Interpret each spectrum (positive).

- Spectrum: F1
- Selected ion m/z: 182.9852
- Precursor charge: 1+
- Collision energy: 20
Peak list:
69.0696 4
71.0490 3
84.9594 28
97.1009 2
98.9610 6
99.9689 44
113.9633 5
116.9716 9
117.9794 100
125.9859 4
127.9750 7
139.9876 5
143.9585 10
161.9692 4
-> Reads as inorganic or metal-containing ion. (p = 0.80). Eluted at 0.2 min.

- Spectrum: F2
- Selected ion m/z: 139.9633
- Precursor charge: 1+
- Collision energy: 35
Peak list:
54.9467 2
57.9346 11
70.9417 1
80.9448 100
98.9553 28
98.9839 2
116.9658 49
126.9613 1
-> Reads as inorganic or metal-containing ion. (p = 0.80) The spectrum may be mixed. Eluted at 0.2 min.

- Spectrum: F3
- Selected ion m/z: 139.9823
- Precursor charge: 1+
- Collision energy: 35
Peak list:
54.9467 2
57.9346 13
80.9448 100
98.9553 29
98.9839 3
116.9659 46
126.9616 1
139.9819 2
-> Reads as inorganic or metal-containing ion. (p = 0.80). Eluted at 0.2 min.

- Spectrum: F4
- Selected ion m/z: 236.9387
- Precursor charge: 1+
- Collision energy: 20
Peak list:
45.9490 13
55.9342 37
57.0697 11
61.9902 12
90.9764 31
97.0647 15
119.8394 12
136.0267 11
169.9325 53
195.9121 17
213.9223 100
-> Reads as inorganic or metal-containing ion. (p = 0.80). Eluted at 0.2 min.

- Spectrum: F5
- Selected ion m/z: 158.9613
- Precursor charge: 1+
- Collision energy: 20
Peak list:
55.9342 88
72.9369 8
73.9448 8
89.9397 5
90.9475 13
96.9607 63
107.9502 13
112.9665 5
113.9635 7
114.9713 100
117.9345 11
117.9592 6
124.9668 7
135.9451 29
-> Reads as inorganic or metal-containing ion. (p = 0.80). Eluted at 0.2 min.

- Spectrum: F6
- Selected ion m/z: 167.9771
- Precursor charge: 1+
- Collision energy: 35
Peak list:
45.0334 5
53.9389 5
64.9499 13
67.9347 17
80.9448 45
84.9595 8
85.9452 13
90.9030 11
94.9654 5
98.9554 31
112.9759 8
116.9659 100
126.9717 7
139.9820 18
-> Reads as inorganic or metal-containing ion. (p = 0.80). Eluted at 0.2 min.

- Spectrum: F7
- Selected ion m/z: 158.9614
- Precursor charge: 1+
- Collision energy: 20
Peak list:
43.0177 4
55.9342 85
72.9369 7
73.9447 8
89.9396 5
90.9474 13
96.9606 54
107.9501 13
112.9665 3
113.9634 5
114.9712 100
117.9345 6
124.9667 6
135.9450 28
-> Reads as inorganic or metal-containing ion. (p = 0.80). Eluted at 0.3 min.

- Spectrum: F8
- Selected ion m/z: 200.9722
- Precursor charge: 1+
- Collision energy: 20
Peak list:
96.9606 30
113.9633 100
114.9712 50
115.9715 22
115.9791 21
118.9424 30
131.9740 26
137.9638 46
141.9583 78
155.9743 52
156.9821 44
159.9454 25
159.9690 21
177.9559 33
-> Reads as inorganic or metal-containing ion. (p = 0.80). Eluted at 0.2 min.

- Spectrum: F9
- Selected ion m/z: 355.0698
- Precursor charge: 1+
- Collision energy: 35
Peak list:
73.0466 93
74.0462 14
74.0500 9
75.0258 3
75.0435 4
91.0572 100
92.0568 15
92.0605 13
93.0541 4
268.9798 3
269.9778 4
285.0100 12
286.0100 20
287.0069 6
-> Reads as siloxane background ion. This scan alone may not settle the call. (p = 0.93). Eluted at 0.2 min.

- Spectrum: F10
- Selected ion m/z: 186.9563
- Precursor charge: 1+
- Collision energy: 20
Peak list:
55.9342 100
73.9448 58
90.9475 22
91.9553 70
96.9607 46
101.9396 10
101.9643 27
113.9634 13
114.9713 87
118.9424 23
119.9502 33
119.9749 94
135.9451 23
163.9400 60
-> Reads as inorganic or metal-containing ion. (p = 0.80). Eluted at 0.2 min.

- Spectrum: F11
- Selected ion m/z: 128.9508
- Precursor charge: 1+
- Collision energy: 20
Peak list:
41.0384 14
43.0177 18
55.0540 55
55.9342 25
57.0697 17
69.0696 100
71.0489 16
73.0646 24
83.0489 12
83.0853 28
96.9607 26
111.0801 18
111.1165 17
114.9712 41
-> Tentative composition C2H3Cl2O2+. This spectrum alone may not be enough to confirm it. Some main peaks are unassigned, so the spectrum may be mixed. Eluted at 0.2 min.

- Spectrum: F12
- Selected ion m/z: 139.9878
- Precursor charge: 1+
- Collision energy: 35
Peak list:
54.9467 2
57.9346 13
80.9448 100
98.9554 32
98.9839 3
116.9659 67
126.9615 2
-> Reads as inorganic or metal-containing ion. (p = 0.80) The spectrum may be mixed. Eluted at 0.2 min.

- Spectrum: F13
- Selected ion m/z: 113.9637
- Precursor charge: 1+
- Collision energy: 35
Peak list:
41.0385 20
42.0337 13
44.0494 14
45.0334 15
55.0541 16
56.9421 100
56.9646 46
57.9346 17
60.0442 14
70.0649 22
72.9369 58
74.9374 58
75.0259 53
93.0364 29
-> Reads as iron adduct ion (FeC2H4NO+). This scan alone may not settle the call. (p = 0.95). Eluted at 0.1 min.

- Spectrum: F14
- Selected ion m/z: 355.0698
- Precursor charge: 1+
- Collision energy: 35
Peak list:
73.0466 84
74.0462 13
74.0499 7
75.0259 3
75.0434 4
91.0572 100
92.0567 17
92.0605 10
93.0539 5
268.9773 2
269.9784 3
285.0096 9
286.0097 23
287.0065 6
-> Reads as siloxane background ion. This scan alone may not settle the call. (p = 0.93). Eluted at 0.1 min.

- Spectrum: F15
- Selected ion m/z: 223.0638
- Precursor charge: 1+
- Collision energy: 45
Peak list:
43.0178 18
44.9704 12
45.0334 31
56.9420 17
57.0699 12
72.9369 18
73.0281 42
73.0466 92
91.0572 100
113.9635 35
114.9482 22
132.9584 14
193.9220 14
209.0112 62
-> Reads as metal adduct ion. This scan alone may not settle the call. (p = 0.90). Eluted at 0.1 min.

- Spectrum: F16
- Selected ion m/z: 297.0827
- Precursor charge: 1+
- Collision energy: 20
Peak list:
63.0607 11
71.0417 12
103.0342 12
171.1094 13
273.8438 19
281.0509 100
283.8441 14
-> Reads as siloxane background ion. This scan alone may not settle the call. (p = 0.93). Eluted at 0.2 min.

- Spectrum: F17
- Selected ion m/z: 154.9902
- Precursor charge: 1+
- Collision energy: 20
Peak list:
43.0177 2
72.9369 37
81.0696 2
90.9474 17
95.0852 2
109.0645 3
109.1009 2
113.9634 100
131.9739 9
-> Reads as inorganic or metal-containing ion. (p = 0.80). Eluted at 0.2 min.

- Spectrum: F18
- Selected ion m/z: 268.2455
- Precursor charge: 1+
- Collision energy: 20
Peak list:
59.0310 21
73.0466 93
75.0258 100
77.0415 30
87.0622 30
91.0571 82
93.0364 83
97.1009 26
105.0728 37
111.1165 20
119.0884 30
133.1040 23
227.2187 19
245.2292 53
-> No annotation. Eluted at 0.2 min.

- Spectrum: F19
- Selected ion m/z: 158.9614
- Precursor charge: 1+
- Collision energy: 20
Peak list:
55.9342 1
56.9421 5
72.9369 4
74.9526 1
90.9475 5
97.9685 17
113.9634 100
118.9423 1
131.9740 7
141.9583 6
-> Reads as inorganic or metal-containing ion. (p = 0.80). Eluted at 0.3 min.

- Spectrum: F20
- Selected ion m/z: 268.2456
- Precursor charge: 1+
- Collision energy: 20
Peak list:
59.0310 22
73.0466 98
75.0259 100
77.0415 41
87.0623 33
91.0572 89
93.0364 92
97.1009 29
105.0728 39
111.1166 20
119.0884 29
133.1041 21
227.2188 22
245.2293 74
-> No annotation. Eluted at 0.3 min.

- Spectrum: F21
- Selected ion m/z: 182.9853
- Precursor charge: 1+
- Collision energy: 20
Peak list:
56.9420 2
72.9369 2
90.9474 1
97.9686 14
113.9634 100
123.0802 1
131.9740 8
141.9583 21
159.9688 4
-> Reads as inorganic or metal-containing ion. (p = 0.80). Eluted at 0.3 min.

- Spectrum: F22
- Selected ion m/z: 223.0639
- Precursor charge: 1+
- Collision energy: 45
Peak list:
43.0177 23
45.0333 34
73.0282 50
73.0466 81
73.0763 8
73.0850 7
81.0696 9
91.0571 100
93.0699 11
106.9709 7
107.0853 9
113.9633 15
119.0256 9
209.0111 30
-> Reads as metal adduct ion. (p = 0.91). Eluted at 0.2 min.

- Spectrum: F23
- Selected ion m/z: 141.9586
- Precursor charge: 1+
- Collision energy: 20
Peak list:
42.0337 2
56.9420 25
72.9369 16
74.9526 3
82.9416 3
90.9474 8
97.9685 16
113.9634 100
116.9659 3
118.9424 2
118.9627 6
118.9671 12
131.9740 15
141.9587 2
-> Reads as inorganic or metal-containing ion. (p = 0.80). Eluted at 0.1 min.

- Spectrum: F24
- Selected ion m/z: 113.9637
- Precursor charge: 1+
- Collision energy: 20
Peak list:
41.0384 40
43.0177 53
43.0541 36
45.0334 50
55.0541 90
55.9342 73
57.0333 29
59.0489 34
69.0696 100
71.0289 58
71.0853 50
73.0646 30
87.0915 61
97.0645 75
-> Reads as iron adduct ion (FeC2H4NO+). This scan alone may not settle the call. (p = 0.95). Eluted at 0.2 min.

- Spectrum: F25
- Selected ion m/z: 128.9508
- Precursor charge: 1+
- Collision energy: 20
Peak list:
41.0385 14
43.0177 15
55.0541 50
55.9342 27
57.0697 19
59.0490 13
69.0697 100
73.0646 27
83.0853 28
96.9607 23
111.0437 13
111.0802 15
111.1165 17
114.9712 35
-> Tentative composition C2H3Cl2O2+. This spectrum alone may not be enough to confirm it. Some main peaks are unassigned, so the spectrum may be mixed. Eluted at 0.3 min.

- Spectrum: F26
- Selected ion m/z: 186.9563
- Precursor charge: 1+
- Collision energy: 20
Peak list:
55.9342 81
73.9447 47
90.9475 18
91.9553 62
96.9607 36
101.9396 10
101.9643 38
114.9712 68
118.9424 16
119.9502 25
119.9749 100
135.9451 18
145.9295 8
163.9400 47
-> Reads as inorganic or metal-containing ion. (p = 0.80). Eluted at 0.1 min.

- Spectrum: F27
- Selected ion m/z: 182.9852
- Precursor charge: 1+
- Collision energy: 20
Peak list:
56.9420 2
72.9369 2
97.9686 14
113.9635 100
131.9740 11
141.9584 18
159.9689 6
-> Reads as inorganic or metal-containing ion. (p = 0.80). Eluted at 0.2 min.

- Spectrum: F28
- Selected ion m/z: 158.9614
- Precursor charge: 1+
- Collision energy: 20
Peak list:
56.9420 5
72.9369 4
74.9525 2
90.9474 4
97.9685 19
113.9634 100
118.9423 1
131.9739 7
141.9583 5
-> Reads as inorganic or metal-containing ion. (p = 0.80). Eluted at 0.2 min.

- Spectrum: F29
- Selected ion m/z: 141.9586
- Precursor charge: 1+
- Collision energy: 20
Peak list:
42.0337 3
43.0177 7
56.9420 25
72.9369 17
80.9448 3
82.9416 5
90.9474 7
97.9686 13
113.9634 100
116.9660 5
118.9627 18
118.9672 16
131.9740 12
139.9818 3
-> Reads as inorganic or metal-containing ion. (p = 0.80). Eluted at 0.2 min.

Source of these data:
Source: Homo sapiens
Mass spectrometer: Thermo Orbitrap Fusion Lumos Tribrid
Method: reversed-phase positive mode
Material: CAR-T cells
Treatment: untreated control
Health: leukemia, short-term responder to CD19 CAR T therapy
Sample metadata: outcome: Short term responders
Study: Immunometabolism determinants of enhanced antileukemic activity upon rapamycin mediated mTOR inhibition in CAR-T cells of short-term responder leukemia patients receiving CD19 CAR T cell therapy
